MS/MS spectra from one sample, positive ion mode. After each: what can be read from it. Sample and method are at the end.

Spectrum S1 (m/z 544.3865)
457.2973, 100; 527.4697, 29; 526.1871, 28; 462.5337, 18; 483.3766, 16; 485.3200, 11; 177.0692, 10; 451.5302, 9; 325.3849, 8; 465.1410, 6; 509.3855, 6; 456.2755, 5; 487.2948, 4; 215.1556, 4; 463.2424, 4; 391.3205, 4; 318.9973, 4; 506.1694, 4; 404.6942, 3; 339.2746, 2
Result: Tentative composition C29H54NO8+. This scan alone may not settle the call. Some main peaks are unassigned, so the spectrum may be mixed. It comes off at 4.9 min.

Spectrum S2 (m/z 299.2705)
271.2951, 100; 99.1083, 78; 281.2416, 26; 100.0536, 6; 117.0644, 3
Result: The ion is C17H35N2O2+. This scan alone may not settle the call. Some main peaks are unassigned, so the spectrum may be mixed. It comes off at 5.9 min.

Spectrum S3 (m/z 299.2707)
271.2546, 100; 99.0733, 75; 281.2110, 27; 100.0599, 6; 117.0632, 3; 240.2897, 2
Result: The ion is C17H35N2O2+. This scan alone may not settle the call. Some main peaks are unassigned, so the spectrum may be mixed. It comes off at 5.8 min.

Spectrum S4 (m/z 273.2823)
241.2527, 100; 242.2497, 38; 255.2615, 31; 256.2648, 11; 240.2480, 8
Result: Tentative composition C16H35N2O+. The selected precursor is its M+2 isotope peak. It comes off at 5.7 min.

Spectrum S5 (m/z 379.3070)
133.0867, 100 <C6H13O3+>; 239.1503, 17 <C10H23O6+>; 177.1132, 16 <C8H17O4+>; 151.0976, 8 <C6H15O4+>; 195.1238, 7 <C8H19O5+>; 117.0913, 4 <C6H13O2+>; 141.1654, 4; 99.1179, 3; 155.0118, 3; 299.2460, 3; 107.0711, 2
Result: Tentatively 2-[2-[2-[2-(2-decoxyethoxy)ethoxy]ethoxy]ethoxy]ethanol, CCCCCCCCCCOCCOCCOCCOCCOCCO or a related isomer (C20H42O6, [M+H]+). Class: Organooxygen compounds. Estimated probability 0.59. It comes off at 6.4 min.
Candidates for C20H42O6 [M+H]+, with the chance of each: 2-[2-[2-[2-(2-decoxyethoxy)ethoxy]ethoxy]ethoxy]ethanol, CCCCCCCCCCOCCOCCOCCOCCOCCO 0.59; CCCCCCC(C)CCOCCOCCOCCOCCOCCO 0.03; CCCCCC(C)CCCOCCOCCOCCOCCOCCO 0.03; something else 0.35

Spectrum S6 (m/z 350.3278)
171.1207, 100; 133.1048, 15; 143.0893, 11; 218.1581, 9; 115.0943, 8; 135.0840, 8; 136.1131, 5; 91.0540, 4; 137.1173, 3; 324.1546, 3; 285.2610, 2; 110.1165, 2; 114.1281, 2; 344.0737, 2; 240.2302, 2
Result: Tentative composition C19H44NO4+. The call may need more than this one scan. Some main peaks are unassigned, so the spectrum may be mixed. It comes off at 6.2 min.

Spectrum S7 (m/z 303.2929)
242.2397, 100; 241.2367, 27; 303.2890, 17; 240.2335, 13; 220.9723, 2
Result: Tentative composition C17H37N2O2+. The selected precursor is its M+2 isotope peak. It comes off at 5.2 min.

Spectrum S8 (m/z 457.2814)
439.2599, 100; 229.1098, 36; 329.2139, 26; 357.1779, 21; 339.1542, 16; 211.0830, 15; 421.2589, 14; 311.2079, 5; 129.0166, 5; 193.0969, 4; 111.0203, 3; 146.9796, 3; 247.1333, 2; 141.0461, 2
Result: Tentative composition C24H41O8+. This scan alone may not settle the call. Some main peaks are unassigned, so the spectrum may be mixed. It comes off at 4.9 min.

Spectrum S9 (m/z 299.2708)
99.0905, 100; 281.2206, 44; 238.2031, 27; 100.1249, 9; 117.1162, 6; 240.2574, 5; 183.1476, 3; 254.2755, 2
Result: The ion is C17H35N2O2+. This scan alone may not settle the call. It comes off at 5.6 min.

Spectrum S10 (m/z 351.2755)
133.0866, 100 <C6H13O3+>; 177.1130, 15 <C8H17O4+>; 239.1505, 14 <C10H23O6+>; 151.0977, 9 <C6H15O4+>; 195.1230, 7 <C8H19O5+>; 113.1328, 7 <C8H17+>; 201.1873, 6; 194.0099, 6; 117.0917, 4 <C6H13O2+>; 351.2755, 4 <C18H39O6+ (precursor)>; 157.1597, 4; 107.0711, 3; 111.1178, 3; 307.2484, 3; 266.7917, 2
Result: Tentatively 3,6,9,12,15-Pentaoxatricosan-1-ol, CCCCCCCCOCCOCCOCCOCCOCCO (C18H38O6, [M+H]+). Class: Organooxygen compounds. Estimated probability 0.70. It comes off at 4.9 min.
Candidates for C18H38O6 [M+H]+, with the chance of each: 3,6,9,12,15-Pentaoxatricosan-1-ol, CCCCCCCCOCCOCCOCCOCCOCCO 0.70; something else 0.30

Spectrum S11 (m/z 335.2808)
133.0865, 100; 195.1236, 47 <C8H19O5+>; 177.1129, 16; 151.0972, 15 <C6H15O4+>; 107.0706, 12 <C4H11O3+>; 335.2783, 6 <C18H39O5+ (precursor)>; 97.1018, 3; 141.1645, 3; 229.2175, 3; 117.0914, 3; 99.1172, 2
Result: Tentatively 2-[2-[2-(2-decoxyethoxy)ethoxy]ethoxy]ethanol, CCCCCCCCCCOCCOCCOCCOCCO or a related isomer (C18H38O5, [M+H]+). Class: Organooxygen compounds. Estimated probability 0.63. It comes off at 6.5 min.
Candidates for C18H38O5 [M+H]+, with the chance of each: 2-[2-[2-(2-decoxyethoxy)ethoxy]ethoxy]ethanol, CCCCCCCCCCOCCOCCOCCOCCO 0.63; 2-[2-[2-[2-(8-methylnonoxy)ethoxy]ethoxy]ethoxy]ethanol, CC(C)CCCCCCCOCCOCCOCCOCCO 0.05; something else 0.32

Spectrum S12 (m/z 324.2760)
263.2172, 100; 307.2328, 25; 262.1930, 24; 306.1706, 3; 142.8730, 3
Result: Tentative composition C16H38NO5+. This ion alone may not settle the call. Some main peaks are unassigned, so the spectrum may be mixed. It comes off at 5.0 min.

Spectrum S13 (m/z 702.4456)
211.1339, 100 <C12H19O3+>; 129.0553, 83 <C6H9O3+>; 229.1446, 80 <C12H21O4+>; 111.0446, 72 <C6H7O2+>; 147.0660, 25 <C6H11O4+>; 101.0602, 24 <C5H9O2+>; 439.2715, 20 <C24H39O7+>; 339.1820, 19 <C18H27O6+>; 141.0918, 18 <C8H13O2+>; 193.1233, 15 <C12H17O2+>; 457.2820, 14 <C24H41O8+>; 329.2344, 11 <C18H33O5+>; 357.1922, 11 <C18H29O7+>; 311.2227, 7 <C18H31O4+>; 421.2602, 7 <C24H37O6+>; 147.1176, 6 <C11H15+>; 321.1703, 6 <C18H25O5+>; 175.1128, 5 <C12H15O+>; 221.0821, 4 <C12H13O4+>; 101.0966, 4 <C6H13O+>; 227.2012, 3; 247.1552, 3
Result: Ion C36H64NO12+, likely [M+NH4]+ of C36H60O12; structure open. Estimated probability 0.77. It comes off at 6.2 min.

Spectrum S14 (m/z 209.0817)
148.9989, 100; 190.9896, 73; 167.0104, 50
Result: Tentative composition C11H13O4+. This scan alone may not settle the call. Some main peaks are unassigned, so the spectrum may be mixed. It comes off at 6.1 min.

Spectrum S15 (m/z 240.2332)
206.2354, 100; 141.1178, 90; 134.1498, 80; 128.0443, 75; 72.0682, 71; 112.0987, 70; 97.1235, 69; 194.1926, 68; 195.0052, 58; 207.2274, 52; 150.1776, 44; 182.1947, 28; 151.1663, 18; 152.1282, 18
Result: Tentative composition C15H30NO+. This scan alone may not settle the call. Some main peaks are unassigned, so the spectrum may be mixed. It comes off at 6.2 min.

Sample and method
Source: Homo sapiens
MS platform: LTQ Orbitrap Velos
Time: 48 h
Strain: HEK293T
Material: cells
Dataset: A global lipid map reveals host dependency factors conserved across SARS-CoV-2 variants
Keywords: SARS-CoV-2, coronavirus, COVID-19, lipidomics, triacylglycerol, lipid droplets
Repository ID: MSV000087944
